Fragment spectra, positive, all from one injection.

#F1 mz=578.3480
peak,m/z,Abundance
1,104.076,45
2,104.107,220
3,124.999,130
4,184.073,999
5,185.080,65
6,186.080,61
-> Likely the lipid PC 20:2;O (C28H52NO9P, [M+H]+). Confidence 0.80. Eluted at 338 s.
Peaks: 104.107 = C5H14NO+ | 124.999 = C2H6O4P+ | 185.080 = C9H13O4+

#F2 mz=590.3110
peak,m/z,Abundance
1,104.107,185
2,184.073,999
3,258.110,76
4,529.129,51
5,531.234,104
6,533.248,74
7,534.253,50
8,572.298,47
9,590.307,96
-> Tentative composition C28H49NO10P+. Confidence 0.51. Eluted at 254 s.
Peaks: 104.107 = C5H14NO+ | 531.234 = C25H40O10P+ loss of C3H9N | 533.248 = C25H42O10P+ loss of C3H7N | 572.298 = C28H47NO9P+ loss of H2O | 590.307 = C28H49NO10P+ (precursor)
Possible structures (probability): 2-(prostaglandin G2)-glycero-3-phosphocholine, CCCCCC(C=CC1C2CC(OO2)C1CC=CCCCC(=O)OC(CO)COP(=O)([O-])OCC[N+](C)(C)C)OO as [M+H-H2O]+, p=0.07 | CCC=CCC(O)C=CC1C2CC(OO2)C1CC=CCCCC(=O)OC(CO)COP(=O)([O-])OCC[N+](C)(C)C as [M+H]+ (in silico), p=0.04 | something else, p=0.89

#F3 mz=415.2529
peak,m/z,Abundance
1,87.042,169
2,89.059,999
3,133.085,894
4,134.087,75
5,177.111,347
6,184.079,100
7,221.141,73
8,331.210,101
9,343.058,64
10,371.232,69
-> Likely Nonaethylene glycol, OCCOCCOCCOCCOCCOCCOCCOCCOCCO (C18H38O10, [M+H]+). A better scan would help confirm this. Confidence 0.73. Eluted at 176 s.
Peaks: 89.059 = C4H9O2+ from *CCOCCO | 133.085 = C6H13O3+ from *CCOCCOCCO | 177.111 = C8H17O4+ from *CCOCCOCCOCCO | 331.210 = C17H31O6+ loss of CH8O4
Possible structures for C18H38O10 [M+H]+ (probability): Nonaethylene glycol, OCCOCCOCCOCCOCCOCCOCCOCCOCCO, p=0.73 | something else, p=0.27

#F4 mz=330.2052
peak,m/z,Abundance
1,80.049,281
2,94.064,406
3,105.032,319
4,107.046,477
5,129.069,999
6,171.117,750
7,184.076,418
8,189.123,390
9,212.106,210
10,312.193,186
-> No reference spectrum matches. No formula scored well. Precursor loses H2O to 312.193. Fragments with one fitting formula: 171.117 C13H15+. Eluted at 273 s.

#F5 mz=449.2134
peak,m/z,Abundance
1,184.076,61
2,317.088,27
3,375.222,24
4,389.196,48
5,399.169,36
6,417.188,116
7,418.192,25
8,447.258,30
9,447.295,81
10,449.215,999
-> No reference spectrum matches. No formula scored well. Precursor loses CH4O to 417.188. Eluted at 267 s.

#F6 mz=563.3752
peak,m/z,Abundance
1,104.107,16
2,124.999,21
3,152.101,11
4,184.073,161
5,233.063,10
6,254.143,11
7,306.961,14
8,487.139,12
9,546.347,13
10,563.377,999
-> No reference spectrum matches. No formula scored well. Fragments with one fitting formula: 104.107 C5H14NO+. Eluted at 315 s.

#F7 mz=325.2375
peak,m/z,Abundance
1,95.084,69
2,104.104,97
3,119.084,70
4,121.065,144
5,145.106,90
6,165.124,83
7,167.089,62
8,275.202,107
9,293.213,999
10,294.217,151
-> Tentative composition C19H33O4+. Confidence 0.77. Eluted at 416 s.
Peaks: 95.084 = C7H11+ | 119.084 = C9H11+ | 121.065 = C8H9O+ | 275.202 = C18H27O2+ loss of CH6O2 | 293.213 = C18H29O3+ loss of CH4O

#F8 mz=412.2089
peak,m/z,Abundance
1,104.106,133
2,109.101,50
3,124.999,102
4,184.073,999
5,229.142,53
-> Tentatively the lipid LPC 9:1;O (C17H34NO8P, [M+H]+). Confidence 0.51. Eluted at 181 s.
Peaks: 104.106 = C5H14NO+ | 109.101 = C8H13+ | 124.999 = C2H6O4P+ | 229.142 = C12H21O4+

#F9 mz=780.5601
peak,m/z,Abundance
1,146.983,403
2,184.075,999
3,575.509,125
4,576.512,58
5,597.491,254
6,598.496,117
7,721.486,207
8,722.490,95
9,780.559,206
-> Tentatively the lipid PC 36:5 (C44H78NO8P, [M+H]+). Confidence 0.58. Eluted at 451 s.
Peaks: 146.983 = C4H4O4P+ | 597.491 = C39H65O4+ | 780.559 = C44H79NO8P+ (precursor)

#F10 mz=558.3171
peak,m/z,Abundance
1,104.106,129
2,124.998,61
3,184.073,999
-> Tentatively the lipid LPC 20:5;O (C28H48NO8P, [M+H]+). Confidence 0.65. Eluted at 347 s.
Peaks: 104.106 = C5H14NO+ | 124.998 = C2H6O4P+

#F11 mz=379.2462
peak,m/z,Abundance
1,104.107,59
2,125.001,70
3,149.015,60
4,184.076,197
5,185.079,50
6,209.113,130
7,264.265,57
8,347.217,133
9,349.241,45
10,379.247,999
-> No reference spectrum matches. No formula scored well. Precursor loses CH4O to 347.217. Fragments with one fitting formula: 104.107 C5H14NO+. Possible markers: 104.107 (choline). Eluted at 410 s.

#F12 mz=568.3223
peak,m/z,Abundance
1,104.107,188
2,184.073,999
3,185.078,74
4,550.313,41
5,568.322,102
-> Tentatively the lipid PC 18:1;O2 (C26H50NO10P, [M+H]+). A better scan would help confirm this. Confidence 0.79. Eluted at 277 s.
Peaks: 104.107 = C5H14NO+ | 550.313 = C26H49NO9P+ loss of H2O | 568.322 = C26H51NO10P+ (precursor)

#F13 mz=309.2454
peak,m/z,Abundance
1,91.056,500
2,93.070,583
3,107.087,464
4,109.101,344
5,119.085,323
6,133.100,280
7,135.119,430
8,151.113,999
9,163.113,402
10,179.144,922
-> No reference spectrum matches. No formula scored well. Fragments with one fitting formula: 109.101 C8H13+, 93.070 C7H9+. Eluted at 451 s.

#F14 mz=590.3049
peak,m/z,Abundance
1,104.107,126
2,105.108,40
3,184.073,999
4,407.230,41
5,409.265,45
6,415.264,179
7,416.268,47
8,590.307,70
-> Tentative composition C28H49NO10P+. Confidence 0.51. Eluted at 271 s.
Peaks: 104.107 = C5H14NO+ | 415.264 = C22H39O7+ | 590.307 = C28H49NO10P+ (precursor)
Possible structures (probability): 2-(prostaglandin G2)-glycero-3-phosphocholine, CCCCCC(C=CC1C2CC(OO2)C1CC=CCCCC(=O)OC(CO)COP(=O)([O-])OCC[N+](C)(C)C)OO as [M+H-H2O]+, p=0.07 | CCC=CCC(O)C=CC1C2CC(OO2)C1CC=CCCCC(=O)OC(CO)COP(=O)([O-])OCC[N+](C)(C)C as [M+H]+ (in silico), p=0.04 | something else, p=0.89

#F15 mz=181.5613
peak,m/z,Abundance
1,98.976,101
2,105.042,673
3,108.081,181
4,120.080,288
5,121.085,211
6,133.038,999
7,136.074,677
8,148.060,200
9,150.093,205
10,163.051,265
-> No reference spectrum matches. No formula scored well. Eluted at 233 s.

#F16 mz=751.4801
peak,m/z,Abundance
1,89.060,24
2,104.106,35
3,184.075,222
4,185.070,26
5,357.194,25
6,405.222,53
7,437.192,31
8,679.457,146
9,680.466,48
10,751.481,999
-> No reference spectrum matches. No formula scored well. Fragments with one fitting formula: 104.106 C5H14NO+, 89.060 C4H9O2+. Possible markers: 104.106 (choline). Eluted at 364 s.

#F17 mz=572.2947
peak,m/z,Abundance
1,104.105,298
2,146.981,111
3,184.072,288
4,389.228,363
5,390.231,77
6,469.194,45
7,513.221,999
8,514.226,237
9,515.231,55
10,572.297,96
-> Tentatively the lipid LPC 18:3;O2 (C26H48NO9P, [M+Na]+). Another ion of the same compound would help confirm this. Confidence 0.52. Eluted at 307 s.
Peaks: 104.105 = C5H14NO+ | 146.981 = C2H5NaO4P+ | 469.194 = C21H35NaO8P+ | 513.221 = C23H39NaO9P+ loss of C3H9N | 572.297 = C26H48NNaO9P+ (precursor)

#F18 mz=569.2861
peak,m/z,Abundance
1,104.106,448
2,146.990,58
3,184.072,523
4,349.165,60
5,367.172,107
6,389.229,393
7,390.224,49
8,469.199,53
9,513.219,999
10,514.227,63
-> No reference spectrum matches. No formula scored well. Precursor loses C4H8 to 513.219. Fragments with one fitting formula: 104.106 C5H14NO+. Possible markers: 104.106 (choline). Eluted at 308 s.

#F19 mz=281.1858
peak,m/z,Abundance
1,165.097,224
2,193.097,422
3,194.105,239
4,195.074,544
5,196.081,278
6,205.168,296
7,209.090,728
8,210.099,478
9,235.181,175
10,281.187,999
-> Tentative composition C15H25N2O3+. Confidence 0.67. Eluted at 236 s.
Peaks: 193.097 = C10H13N2O2+ loss of C5H12O | 195.074 = C9H11N2O3+ loss of C6H14 | 205.168 = C13H21N2+ loss of C2H4O3 | 209.090 = C10H13N2O3+ loss of C5H12 | 235.181 = C14H23N2O+ loss of CH2O2 | 281.187 = C15H25N2O3+ (precursor)

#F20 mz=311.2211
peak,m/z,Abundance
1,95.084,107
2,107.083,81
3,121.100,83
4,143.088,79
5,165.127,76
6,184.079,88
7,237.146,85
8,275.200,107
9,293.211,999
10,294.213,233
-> Likely formula C18H30O4 ([M+H]+, ion C18H31O4+). Confidence 0.74. Eluted at 371 s.
Peaks: 95.084 = C7H11+ | 121.100 = C9H13+ | 165.127 = C11H17O+ | 237.146 = C14H21O3+ loss of C4H10O | 275.200 = C18H27O2+ loss of 2 H2O | 293.211 = C18H29O3+ loss of H2O

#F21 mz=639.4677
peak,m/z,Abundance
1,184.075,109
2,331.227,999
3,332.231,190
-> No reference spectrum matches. Ranked ion formulas (unconfirmed): C32H68N2O8P+ (100% of fragment height). Eluted at 454 s.

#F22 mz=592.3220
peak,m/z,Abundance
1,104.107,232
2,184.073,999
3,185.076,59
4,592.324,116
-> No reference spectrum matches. Ranked ion formulas (unconfirmed): C33H47NNaO7+ (96% of fragment height); C30H46N3O9+ (90% of fragment height). The first would be C33H47NO7 as [M+Na]+. Fragments with one fitting formula: 104.107 C5H14NO+. Possible markers: 104.107 (choline). Eluted at 291 s.

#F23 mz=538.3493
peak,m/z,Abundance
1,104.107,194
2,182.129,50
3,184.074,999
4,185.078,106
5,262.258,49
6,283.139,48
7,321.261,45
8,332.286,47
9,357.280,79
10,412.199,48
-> Likely formula C26H52NO8P ([M+H]+, ion C26H53NO8P+). Likely class: Glycerophospholipids. Confidence 0.94. Eluted at 357 s.
Peaks: 104.107 = C5H14NO+ | 321.261 = C17H37O5+ | 357.280 = C24H37O2+

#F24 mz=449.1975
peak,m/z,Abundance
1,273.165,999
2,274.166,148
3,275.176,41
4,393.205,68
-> Likely formula C18H34O11 ([M+Na]+, ion C18H34NaO11+). Likely class: Organooxygen compounds. Confidence 0.79. Eluted at 182 s.
Peaks: 273.165 = C12H26NaO5+ | 393.205 = C16H34NaO9+ loss of C2O2

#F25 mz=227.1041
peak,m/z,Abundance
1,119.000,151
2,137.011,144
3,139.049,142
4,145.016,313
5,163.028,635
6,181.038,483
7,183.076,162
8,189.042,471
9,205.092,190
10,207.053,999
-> Probably not a sample metabolite as such: calcium adduct ion, CaC7H20N2O2Na+. Confidence 0.70. Eluted at 177 s.

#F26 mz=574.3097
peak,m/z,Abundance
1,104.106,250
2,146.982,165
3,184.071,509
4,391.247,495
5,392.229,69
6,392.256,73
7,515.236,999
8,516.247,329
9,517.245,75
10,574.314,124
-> Tentatively the lipid PC 18:1;O (C26H50NO9P, [M+Na]+). Confidence 0.84. Eluted at 289 s.
Peaks: 104.106 = C5H14NO+ | 146.982 = C2H5NaO4P+ | 515.236 = C23H41NaO9P+ loss of C3H9N | 574.314 = C26H50NNaO9P+ (precursor)

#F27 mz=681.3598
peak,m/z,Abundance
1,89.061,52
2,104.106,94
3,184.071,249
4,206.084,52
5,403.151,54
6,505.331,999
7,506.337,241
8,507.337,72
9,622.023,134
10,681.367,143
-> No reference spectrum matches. No formula scored well. Precursor loses C6H8O6 to 505.331. Fragments with one fitting formula: 104.106 C5H14NO+. Eluted at 264 s.

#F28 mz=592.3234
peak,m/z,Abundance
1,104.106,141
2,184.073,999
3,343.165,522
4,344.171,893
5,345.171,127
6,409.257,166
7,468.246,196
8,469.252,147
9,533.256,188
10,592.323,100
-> Tentative composition C28H51NO10P+. Confidence 0.60. Eluted at 248 s.
Peaks: 104.106 = C5H14NO+ | 343.165 = C17H28O5P+ | 344.171 = C16H26NO7+ | 409.257 = C23H37O6+ | 469.252 = C21H42O9P+ | 592.323 = C28H51NO10P+ (precursor)
Possible structures for C28H50NO10P [M+H]+ (probability): 2-(prostaglandin H2)-glycero-3-phosphocholine, CCCCCC(O)C=CC1C2CC(OO2)C1CC=CCCCC(=O)OC(CO)COP(=O)([O-])OCC[N+](C)(C)C, p=0.39 | 2-(prostaglandin E2)-glycero-3-phosphocholine, CCCCCC(O)C=CC1C(O)CC(=O)C1CC=CCCCC(=O)OC(CO)COP(=O)([O-])OCC[N+](C)(C)C, p=0.14 | something else, p=0.47

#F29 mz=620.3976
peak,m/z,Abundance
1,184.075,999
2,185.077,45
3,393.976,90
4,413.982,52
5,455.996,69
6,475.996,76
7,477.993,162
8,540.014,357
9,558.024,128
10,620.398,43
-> Tentative composition C31H59NO9P+. Eluted at 429 s.

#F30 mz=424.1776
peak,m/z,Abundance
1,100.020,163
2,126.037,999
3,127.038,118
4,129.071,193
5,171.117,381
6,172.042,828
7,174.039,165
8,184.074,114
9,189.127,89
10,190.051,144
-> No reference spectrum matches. Ranked ion formulas (unconfirmed): C21H30NO6S+ (91% of fragment height). Eluted at 257 s.

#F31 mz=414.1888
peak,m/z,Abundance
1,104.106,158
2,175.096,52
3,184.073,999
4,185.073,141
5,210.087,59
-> Tentatively the lipid LPC 8:1;O2 (C16H32NO9P, [M+H]+). Confidence 0.73. Eluted at 141 s.
Peaks: 104.106 = C5H14NO+ | 175.096 = C8H15O4+ | 210.087 = C7H17NO4P+

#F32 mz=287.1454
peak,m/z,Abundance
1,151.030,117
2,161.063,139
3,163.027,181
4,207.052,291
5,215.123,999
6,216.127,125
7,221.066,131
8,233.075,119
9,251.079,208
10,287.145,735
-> Composition C12H24NaO6+; not identified further. A better scan would help confirm this. Eluted at 194 s.

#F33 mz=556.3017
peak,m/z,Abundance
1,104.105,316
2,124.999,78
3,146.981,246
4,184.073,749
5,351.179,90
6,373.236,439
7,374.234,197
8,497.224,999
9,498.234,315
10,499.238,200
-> Likely the lipid PC 18:2 (C26H48NO8P, [M+Na]+). Confidence 0.87. Eluted at 322 s.
Peaks: 104.105 = C5H14NO+ | 146.981 = C2H5NaO4P+ | 497.224 = C23H39NaO8P+ loss of C3H9N | 499.238 = C23H41NaO8P+ loss of C3H7N

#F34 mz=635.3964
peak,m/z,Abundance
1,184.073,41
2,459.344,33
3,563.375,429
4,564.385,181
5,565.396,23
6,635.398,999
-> Tentative composition C30H60NaO12+. Confidence 0.63. Eluted at 331 s.
Peaks: 565.396 = C29H57O10+ loss of CH3NaO2 | 635.398 = C30H60NaO12+ (precursor)
Possible structures for C30H60O12 [M+Na]+ (probability): CCCCCCCCCOCCOCCOCCOCCOCCOCCOCCOCCOCCOCCC(=O)O (in silico), p=0.16 | something else, p=0.84

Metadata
Species: Homo sapiens
Instrument: maXis
Study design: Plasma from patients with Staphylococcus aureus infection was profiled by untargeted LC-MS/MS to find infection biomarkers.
Run details: material: plasma
Title: S aureus infection biomarkers
